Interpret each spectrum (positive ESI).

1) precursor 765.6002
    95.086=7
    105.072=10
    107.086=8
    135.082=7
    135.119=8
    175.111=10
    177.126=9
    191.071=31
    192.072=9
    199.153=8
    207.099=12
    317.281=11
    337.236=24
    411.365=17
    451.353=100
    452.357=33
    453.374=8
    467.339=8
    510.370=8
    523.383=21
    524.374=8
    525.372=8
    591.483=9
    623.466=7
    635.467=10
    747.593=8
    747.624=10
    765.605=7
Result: Small ions: 107.086 C8H11+, 95.086 C7H11+. Formula: undetermined. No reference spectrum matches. RT 11.8 min.

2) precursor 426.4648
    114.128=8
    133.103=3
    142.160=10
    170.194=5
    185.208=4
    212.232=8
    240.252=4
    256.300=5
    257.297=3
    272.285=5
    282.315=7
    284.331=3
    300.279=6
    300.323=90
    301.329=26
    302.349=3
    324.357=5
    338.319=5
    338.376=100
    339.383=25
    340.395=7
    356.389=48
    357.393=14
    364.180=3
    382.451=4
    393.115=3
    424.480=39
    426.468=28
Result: Small ions: 142.160 C9H20N+, 114.128 C7H16N+. Formula: undetermined. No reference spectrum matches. RT 11.6 min.

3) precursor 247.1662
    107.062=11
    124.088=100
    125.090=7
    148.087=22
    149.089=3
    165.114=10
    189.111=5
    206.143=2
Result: Ion formula probably C12H19N6+. Confidence 0.74. RT 12.3 min.
Fragment ions: m/z 165.114 C8H13N4+ loss of C4H6N2 | m/z 148.087 C8H10N3+ loss of C4H9N3 | m/z 124.088 C6H10N3+ loss of C6H9N3

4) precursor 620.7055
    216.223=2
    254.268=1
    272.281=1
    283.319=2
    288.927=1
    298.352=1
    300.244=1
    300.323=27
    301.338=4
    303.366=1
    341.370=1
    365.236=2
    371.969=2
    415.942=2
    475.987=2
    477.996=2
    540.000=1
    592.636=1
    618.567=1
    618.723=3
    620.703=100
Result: Likely inorganic or metal-containing ion. This scan alone may not settle the call. Confidence 0.78. RT 12.0 min.

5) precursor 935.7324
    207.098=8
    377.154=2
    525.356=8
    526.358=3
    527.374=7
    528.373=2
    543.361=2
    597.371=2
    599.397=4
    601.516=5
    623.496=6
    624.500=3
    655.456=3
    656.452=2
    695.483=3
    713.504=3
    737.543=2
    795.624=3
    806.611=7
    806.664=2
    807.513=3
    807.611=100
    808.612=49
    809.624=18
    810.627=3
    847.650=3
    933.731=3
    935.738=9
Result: Ion formula probably C57H100NaO8+. RT 12.1 min.
Fragment ions: m/z 809.624 C49H86NaO7+ loss of C8H14O | m/z 807.611 C49H84NaO7+ loss of C8H16O | m/z 601.516 C37H70NaO4+

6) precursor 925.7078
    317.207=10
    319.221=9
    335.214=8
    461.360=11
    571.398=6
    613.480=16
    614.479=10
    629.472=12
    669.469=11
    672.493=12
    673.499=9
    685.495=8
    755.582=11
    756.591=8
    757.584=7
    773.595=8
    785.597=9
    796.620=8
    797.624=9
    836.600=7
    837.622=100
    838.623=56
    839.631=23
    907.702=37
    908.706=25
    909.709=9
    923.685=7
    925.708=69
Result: Ion formula probably C55H98NaO9+. RT 11.0 min.
Fragment ions: m/z 925.708 precursor | m/z 908.706 C55H97NaO8+• | m/z 907.702 C55H96NaO8+ loss of H2O | m/z 837.622 C50H86NaO8+ loss of C5H12O | m/z 797.624 C48H86NaO7+ loss of C7H12O2 | m/z 785.597 C48H81O8+ loss of C7H17NaO | m/z 673.499 C39H70NaO7+ | m/z 672.493 C39H69NaO7+• | m/z 669.469 C39H66NaO7+ | m/z 613.480 C37H66NaO5+ | m/z 461.360 C27H50NaO4+

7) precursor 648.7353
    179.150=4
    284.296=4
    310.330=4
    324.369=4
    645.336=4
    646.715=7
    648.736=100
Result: Ion formula probably C45H94N+. This scan alone may not settle the call. RT 11.6 min.

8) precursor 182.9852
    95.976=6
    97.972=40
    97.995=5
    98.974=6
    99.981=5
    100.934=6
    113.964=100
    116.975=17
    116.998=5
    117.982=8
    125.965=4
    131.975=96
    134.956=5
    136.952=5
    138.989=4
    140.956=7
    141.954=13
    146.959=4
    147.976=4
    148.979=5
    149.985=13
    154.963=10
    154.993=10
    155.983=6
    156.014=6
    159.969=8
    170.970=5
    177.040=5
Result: Likely inorganic or metal-containing ion. Confidence 0.80. RT 12.6 min.

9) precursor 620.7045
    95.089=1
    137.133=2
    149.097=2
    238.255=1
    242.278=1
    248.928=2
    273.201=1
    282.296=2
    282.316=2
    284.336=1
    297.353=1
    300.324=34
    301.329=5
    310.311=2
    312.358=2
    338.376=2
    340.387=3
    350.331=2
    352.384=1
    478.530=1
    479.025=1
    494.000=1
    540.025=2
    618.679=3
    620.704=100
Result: Likely inorganic or metal-containing ion. This scan alone may not settle the call. Confidence 0.72. RT 12.0 min.

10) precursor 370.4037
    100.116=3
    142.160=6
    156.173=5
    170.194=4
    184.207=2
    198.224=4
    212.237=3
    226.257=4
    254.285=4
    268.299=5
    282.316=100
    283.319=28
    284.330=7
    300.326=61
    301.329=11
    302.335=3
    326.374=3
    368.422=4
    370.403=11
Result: Candidate ion formulas, none certain: C24H52NO+ (44% of fragment height). Top candidate: [M+H]+ of C24H51NO. Under C24H52NO+: assigned ions: 300.326 C19H42NO+, 282.316 C19H40N+, 268.299 C18H38N+, 142.160 C9H20N+. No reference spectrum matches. RT 11.3 min.

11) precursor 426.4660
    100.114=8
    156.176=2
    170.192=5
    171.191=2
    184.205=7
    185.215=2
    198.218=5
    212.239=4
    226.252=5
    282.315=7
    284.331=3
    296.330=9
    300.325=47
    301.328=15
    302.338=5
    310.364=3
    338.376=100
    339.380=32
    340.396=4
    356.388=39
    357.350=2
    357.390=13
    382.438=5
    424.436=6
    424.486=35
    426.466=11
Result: Ion formula probably C28H60NO+. This scan alone may not settle the call. RT 11.6 min.

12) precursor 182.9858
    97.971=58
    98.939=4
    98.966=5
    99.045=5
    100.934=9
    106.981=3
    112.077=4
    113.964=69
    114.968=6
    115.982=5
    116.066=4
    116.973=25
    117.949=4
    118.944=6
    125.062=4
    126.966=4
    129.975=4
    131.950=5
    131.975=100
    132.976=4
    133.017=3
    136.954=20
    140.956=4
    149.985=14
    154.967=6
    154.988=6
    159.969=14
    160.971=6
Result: Likely inorganic or metal-containing ion. Confidence 0.80. RT 12.6 min.

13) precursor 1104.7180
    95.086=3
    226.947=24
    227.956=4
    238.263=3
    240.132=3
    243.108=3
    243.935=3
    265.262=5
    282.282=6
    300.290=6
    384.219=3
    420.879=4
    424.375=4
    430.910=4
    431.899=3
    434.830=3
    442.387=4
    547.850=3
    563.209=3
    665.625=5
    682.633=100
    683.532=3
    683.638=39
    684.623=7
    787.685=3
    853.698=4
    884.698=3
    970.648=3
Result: C54H107NO19P+; most likely C54H106NO19P as [M+H]+. No structure assigned. This scan alone may not settle the call. Confidence 0.70. RT 12.3 min.
Chance of each structure for C54H106NO19P [M+H]+: MIPC-D (C24), CCCCCCCCCCCCCCCCCCCCCC(O)C(O)C(=O)NC(COP(=O)(O)OC1C(O)C(O)C(O)C(O)C1OC1OC(CO)C(O)C(O)C1O)C(O)C(O)CCCCCCCCCCCCCC, p=0.23 | something else, p=0.77
Fragment ions: m/z 682.633 C42H84NO5+ | m/z 300.290 C18H38NO2+ | m/z 226.947 C3H2NO9P+•

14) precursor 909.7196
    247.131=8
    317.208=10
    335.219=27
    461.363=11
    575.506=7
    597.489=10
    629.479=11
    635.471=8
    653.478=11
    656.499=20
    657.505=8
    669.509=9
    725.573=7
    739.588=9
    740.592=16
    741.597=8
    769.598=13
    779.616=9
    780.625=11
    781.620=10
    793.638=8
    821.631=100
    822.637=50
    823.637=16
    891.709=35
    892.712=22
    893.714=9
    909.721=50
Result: Ion formula probably C55H98NaO8+. RT 11.6 min.
Fragment ions: m/z 909.721 precursor | m/z 892.712 C55H97NaO7+• | m/z 891.709 C55H96NaO7+ loss of H2O | m/z 822.637 C50H87NaO7+• | m/z 821.631 C50H86NaO7+ loss of C5H12O | m/z 793.638 C49H86NaO6+ loss of C6H12O2 | m/z 780.625 C48H85NaO6+• | m/z 779.616 C48H84NaO6+ loss of C7H14O2 | m/z 653.478 C39H66NaO6+ | m/z 575.506 C37H67O4+ | m/z 335.219 C18H32NaO4+ | m/z 317.208 C18H30NaO3+ | m/z 247.131 C13H20NaO3+

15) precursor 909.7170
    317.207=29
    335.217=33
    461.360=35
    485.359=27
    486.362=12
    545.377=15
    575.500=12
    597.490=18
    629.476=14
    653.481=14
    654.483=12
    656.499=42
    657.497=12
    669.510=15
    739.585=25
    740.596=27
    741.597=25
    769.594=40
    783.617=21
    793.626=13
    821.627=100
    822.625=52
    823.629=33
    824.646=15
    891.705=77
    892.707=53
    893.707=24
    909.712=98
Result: Ion formula probably C55H98NaO8+. RT 11.4 min.
Fragment ions: m/z 909.712 precursor | m/z 891.705 C55H96NaO7+ loss of H2O | m/z 821.627 C50H86NaO7+ loss of C5H12O | m/z 783.617 C49H83O7+ loss of C6H15NaO | m/z 769.594 C46H82NaO7+ loss of C9H16O | m/z 654.483 C39H67NaO6+• | m/z 597.490 C39H65O4+ | m/z 575.500 C35H68NaO4+ | m/z 485.359 C29H50NaO4+ | m/z 461.360 C27H50NaO4+

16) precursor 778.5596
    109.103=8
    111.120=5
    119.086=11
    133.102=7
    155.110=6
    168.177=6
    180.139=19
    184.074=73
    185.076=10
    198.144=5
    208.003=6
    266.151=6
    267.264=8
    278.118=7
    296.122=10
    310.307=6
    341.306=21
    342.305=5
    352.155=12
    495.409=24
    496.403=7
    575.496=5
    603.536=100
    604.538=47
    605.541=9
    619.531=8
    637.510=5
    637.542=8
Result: Small ions: 133.102 C10H13+, 119.086 C9H11+. Formula: undetermined. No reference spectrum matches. RT 12.2 min.

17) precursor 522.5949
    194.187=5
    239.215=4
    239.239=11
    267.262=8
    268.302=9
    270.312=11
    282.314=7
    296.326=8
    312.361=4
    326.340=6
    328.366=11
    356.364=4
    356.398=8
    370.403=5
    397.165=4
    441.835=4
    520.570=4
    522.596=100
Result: Composition C36H76N+; not identified further. This scan alone may not settle the call. RT 11.7 min.

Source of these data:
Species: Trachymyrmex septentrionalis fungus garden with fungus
Acquired on: maXis
Study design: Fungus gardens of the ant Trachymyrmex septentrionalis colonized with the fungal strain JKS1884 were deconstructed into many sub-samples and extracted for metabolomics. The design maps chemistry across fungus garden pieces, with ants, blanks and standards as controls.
Method: C18 reverse phase, ESI positive, maXis Q-TOF
Material: fungus garden
Strain: JKS1884
Extract: dichloromethane-methanol 2:1
Study: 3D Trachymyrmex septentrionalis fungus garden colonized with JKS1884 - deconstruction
